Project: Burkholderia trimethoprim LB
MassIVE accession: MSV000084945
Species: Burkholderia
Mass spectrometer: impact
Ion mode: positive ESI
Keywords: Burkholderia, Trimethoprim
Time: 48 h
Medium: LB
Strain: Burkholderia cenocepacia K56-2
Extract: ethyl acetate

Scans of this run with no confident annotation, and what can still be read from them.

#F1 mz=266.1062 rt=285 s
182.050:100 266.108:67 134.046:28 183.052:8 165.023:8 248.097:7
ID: [M+H]+ of C11H15N5OS, probably CSc1nc(NCC=C(C)CO)c2[nH]cnc2n1. Class: Imidazopyrimidines.
Annotated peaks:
- 134.046 C5H4N5+
- 165.023 C6H5N4S+ (piece *c1nc(SC)nc2nc[nH]c12)
- 182.050 C6H8N5S+ (piece *Nc1nc(SC)nc2nc[nH]c12)
- 248.097 C11H14N5S+
- 266.108 C11H16N5OS+ precursor
Ranked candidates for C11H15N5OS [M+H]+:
- CSc1nc(NCC=C(C)CO)c2[nH]cnc2n1 0.73
- none of these 0.27

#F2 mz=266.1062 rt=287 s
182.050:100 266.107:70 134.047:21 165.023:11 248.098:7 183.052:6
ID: [M+H]+ of C11H15N5OS, probably CSc1nc(NCC=C(C)CO)c2[nH]cnc2n1. Class: Imidazopyrimidines.
Annotated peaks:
- 134.047 C5H4N5+
- 165.023 C6H5N4S+ (piece *c1nc(SC)nc2nc[nH]c12)
- 182.050 C6H8N5S+ (piece *Nc1nc(SC)nc2nc[nH]c12)
- 248.098 C11H14N5S+
- 266.107 C11H16N5OS+ precursor
Ranked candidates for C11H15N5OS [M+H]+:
- CSc1nc(NCC=C(C)CO)c2[nH]cnc2n1 0.73
- none of these 0.27

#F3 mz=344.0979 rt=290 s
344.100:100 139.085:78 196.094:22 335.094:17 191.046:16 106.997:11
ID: No confident formula. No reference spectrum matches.

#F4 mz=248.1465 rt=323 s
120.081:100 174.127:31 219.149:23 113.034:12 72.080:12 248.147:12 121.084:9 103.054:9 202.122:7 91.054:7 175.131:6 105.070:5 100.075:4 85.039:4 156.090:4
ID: Best ion formula, uncertain: C14H19N2O2+. The selected precursor is its M+1 isotope peak.

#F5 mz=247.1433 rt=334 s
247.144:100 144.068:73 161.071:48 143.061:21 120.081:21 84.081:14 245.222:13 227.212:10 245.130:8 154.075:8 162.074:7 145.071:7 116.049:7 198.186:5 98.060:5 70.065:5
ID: Best ion formula, uncertain: C14H19N2O2+.
Annotated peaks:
- 70.065 C4H8N+
- 84.081 C5H10N+
- 98.060 C5H8NO+
- 116.049 C8H6N+
- 120.081 C8H10N+
- 143.061 C9H7N2+
- 144.068 C9H8N2+•
- 161.071 C9H9N2O+
- 247.144 C14H19N2O2+ precursor

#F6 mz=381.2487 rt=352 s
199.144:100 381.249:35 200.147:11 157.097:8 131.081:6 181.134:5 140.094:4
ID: Best ion formula, uncertain: C19H33N4O4+.
Annotated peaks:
- 131.081 C5H11N2O2+
- 157.097 C7H13N2O2+
- 181.134 C10H17N2O+
- 199.144 C10H19N2O2+
- 381.249 C19H33N4O4+ precursor

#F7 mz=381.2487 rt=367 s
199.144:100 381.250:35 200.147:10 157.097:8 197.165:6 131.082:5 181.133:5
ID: Best ion formula, uncertain: C19H33N4O4+.
Annotated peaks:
- 131.082 C5H11N2O2+
- 157.097 C7H13N2O2+
- 181.133 C10H17N2O+
- 197.165 C11H21N2O+
- 199.144 C10H19N2O2+
- 381.250 C19H33N4O4+ precursor

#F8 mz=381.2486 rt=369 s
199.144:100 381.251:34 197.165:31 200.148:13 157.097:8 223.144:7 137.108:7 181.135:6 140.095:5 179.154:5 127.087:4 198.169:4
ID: Best ion formula, uncertain: C19H33N4O4+.
Annotated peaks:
- 127.087 C6H11N2O+
- 137.108 C8H13N2+
- 157.097 C7H13N2O2+
- 179.154 C11H19N2+
- 197.165 C11H21N2O+
- 199.144 C10H19N2O2+
- 223.144 C12H19N2O2+
- 381.251 C19H33N4O4+ precursor

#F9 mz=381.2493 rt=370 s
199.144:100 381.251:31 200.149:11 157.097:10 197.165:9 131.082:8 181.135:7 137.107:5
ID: Best ion formula, uncertain: C19H33N4O4+.
Annotated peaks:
- 131.082 C5H11N2O2+
- 137.107 C8H13N2+
- 157.097 C7H13N2O2+
- 197.165 C11H21N2O+
- 199.144 C10H19N2O2+
- 381.251 C19H33N4O4+ precursor

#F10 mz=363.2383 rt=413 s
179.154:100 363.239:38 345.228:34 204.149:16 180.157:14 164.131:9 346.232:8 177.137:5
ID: Best ion formula, uncertain: C19H31N4O3+.
Annotated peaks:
- 177.137 C11H17N2+
- 179.154 C11H19N2+
- 204.149 C12H18N3+
- 345.228 C19H29N4O2+
- 363.239 C19H31N4O3+ precursor

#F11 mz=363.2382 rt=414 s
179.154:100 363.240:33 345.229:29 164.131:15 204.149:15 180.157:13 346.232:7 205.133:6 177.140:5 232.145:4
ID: Best ion formula, uncertain: C19H31N4O3+.
Annotated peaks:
- 164.131 C10H16N2+•
- 179.154 C11H19N2+
- 204.149 C12H18N3+
- 205.133 C12H17N2O+
- 232.145 C13H18N3O+
- 345.229 C19H29N4O2+
- 363.240 C19H31N4O3+ precursor

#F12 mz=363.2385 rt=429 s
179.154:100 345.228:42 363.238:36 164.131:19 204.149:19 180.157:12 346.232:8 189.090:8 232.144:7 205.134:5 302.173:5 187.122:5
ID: Best ion formula, uncertain: C19H31N4O3+.
Annotated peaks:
- 164.131 C10H16N2+•
- 179.154 C11H19N2+
- 187.122 C12H15N2+
- 189.090 C12H13O2+
- 204.149 C12H18N3+
- 205.134 C12H17N2O+
- 232.144 C13H18N3O+
- 345.228 C19H29N4O2+
- 363.238 C19H31N4O3+ precursor

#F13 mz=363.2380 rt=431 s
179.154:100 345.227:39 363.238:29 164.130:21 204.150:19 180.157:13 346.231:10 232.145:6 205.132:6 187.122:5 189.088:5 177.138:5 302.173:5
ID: Best ion formula, uncertain: C19H31N4O3+.
Annotated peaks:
- 164.130 C10H16N2+•
- 177.138 C11H17N2+
- 179.154 C11H19N2+
- 187.122 C12H15N2+
- 204.150 C12H18N3+
- 205.132 C12H17N2O+
- 232.145 C13H18N3O+
- 345.227 C19H29N4O2+
- 363.238 C19H31N4O3+ precursor

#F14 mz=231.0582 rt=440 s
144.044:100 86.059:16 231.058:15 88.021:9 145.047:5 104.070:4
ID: [M+H]+ of C12H10N2OS; best candidate, uncertain: 3-(4,5-dihydro-1,3-thiazole-2-carbonyl)-1H-indole, O=C(C1=NCCS1)c1c[nH]c2ccccc12. Class: Indoles and derivatives.
Annotated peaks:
- 88.021 C3H6NS+
- 144.044 C9H6NO+
- 231.058 C12H11N2OS+ precursor
Ranked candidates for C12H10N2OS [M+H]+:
- 3-(4,5-dihydro-1,3-thiazole-2-carbonyl)-1H-indole, O=C(C1=NCCS1)c1c[nH]c2ccccc12 0.55
- none of these 0.45

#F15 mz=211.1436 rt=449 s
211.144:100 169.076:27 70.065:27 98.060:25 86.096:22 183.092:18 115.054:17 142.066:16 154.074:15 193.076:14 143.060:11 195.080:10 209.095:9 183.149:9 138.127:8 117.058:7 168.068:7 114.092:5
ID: Ion formula C11H19N2O2+; adduct and structure open. Class: Carboxylic acids and derivatives.
Annotated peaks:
- 70.065 C4H8N+
- 86.096 C5H12N+
- 98.060 C5H8NO+
- 114.092 C6H12NO+
- 115.054 C9H7+
- 138.127 C9H16N+
- 154.074 C7H10N2O2+•
- 183.149 C10H19N2O+
- 211.144 C11H19N2O2+ precursor
